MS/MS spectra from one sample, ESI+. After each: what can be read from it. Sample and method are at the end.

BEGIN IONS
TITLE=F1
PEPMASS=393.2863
209.125 4
275.172 3
292.202 11 C16H26N3O2+
293.188 9
302.186 13
303.194 3
358.247 3
376.259 100 C21H34N3O3+
377.264 28
378.264 3
END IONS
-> Tentatively CC(C)(C)C(=O)Nc1cc(NC(=O)C(C)(C)C)cc(NC(=O)C(C)(C)C)c1 (C21H33N3O3, [M+NH4]+). Class: Benzene and substituted derivatives. (p = 0.67). Retention time: 368 s.
Structure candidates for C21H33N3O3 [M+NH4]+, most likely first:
- CC(C)(C)C(=O)Nc1cc(NC(=O)C(C)(C)C)cc(NC(=O)C(C)(C)C)c1 0.67
- N-[3,5-bis(2-methylbutanoylamino)phenyl]-2-methylbutanamide, CCC(C)C(=O)Nc1cc(NC(=O)C(C)CC)cc(NC(=O)C(C)CC)c1 0.05
- none of these 0.28

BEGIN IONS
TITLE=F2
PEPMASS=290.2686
88.076 24 C4H10NO+
99.042 2
118.085 12
145.052 2
242.249 100 C15H32NO+
243.250 21
288.045 3
290.270 40 C16H36NO3+ precursor
END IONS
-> Ion C16H36NO3+, likely [M+H]+ of C16H35NO3; structure open. Class: Organonitrogen compounds. (p = 0.81). Retention time: 349 s.
Structure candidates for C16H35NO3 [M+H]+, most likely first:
- N,N-bis(2-hydroxyethyl)dodecan-1-amine oxide, CCCCCCCCCCCC[N+]([O-])(CCO)CCO 0.46
- none of these 0.54

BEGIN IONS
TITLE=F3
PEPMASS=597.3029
95.086 6 C7H11+
98.984 8 H4O4P+
147.117 6 C11H15+
149.134 7
155.010 16 C3H8O5P+
173.021 6 C3H10O6P+
263.236 5
337.273 100 C21H37O3+
338.279 26
339.282 5
END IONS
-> A weak lead: LPI 18:2, C27H49O12P, [M+H]+. (p = 0.66). Retention time: 400 s.

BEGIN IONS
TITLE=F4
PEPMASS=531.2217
309.183 41 C19H26NaO2+
310.186 4
327.187 3
347.982 3
355.187 96 C20H28NaO4+
356.192 26
485.211 8
486.229 4
488.259 3
531.220 100 C26H36NaO10+ precursor
END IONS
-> Ion C26H36NaO10+, likely [M+Na]+ of C26H36O10; structure open. (p = 0.90). Retention time: 360 s.

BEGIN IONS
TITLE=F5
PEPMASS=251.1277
93.033 3
121.029 5 C7H5O2+
135.044 28 C8H7O2+
136.048 3
139.039 32 C7H7O3+
140.044 3
153.055 58 C8H9O3+
154.058 7
209.117 100 C12H17O3+
210.120 10
END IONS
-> Ion C14H19O4+, likely [M+H]+ of C14H18O4; structure open. (p = 0.79). Retention time: 359 s.

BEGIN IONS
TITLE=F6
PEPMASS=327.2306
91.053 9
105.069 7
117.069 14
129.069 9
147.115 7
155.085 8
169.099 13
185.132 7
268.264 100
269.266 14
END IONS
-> Small ions: 155.085 C12H11+. Retention time: 384 s.

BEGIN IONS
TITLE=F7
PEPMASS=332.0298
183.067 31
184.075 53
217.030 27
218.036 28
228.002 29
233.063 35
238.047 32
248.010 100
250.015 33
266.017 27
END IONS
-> Not annotated. Retention time: 372 s.

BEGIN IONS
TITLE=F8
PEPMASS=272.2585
85.101 3
86.061 15 C4H8NO+
88.074 3
100.076 21 C5H10NO+
118.086 4 C5H12NO2+
212.239 3
254.248 100 C16H32NO+
255.252 18
256.259 3
272.261 17 C16H34NO2+ precursor
END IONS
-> Ion C16H34NO2+, likely [M+H]+ of C16H33NO2; structure open. (p = 0.81). Retention time: 352 s.
Structure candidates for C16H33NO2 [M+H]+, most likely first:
- CCCCCCCCCCCCN1CCOC(O)C1 (in silico) 0.11
- none of these 0.89

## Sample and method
Species: Homo sapiens
MS platform: maXis
Extract: ethanol-water (9:1)
Method: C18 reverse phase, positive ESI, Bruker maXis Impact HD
Material: blood plasma
Clinical group: HIV infection
Dataset: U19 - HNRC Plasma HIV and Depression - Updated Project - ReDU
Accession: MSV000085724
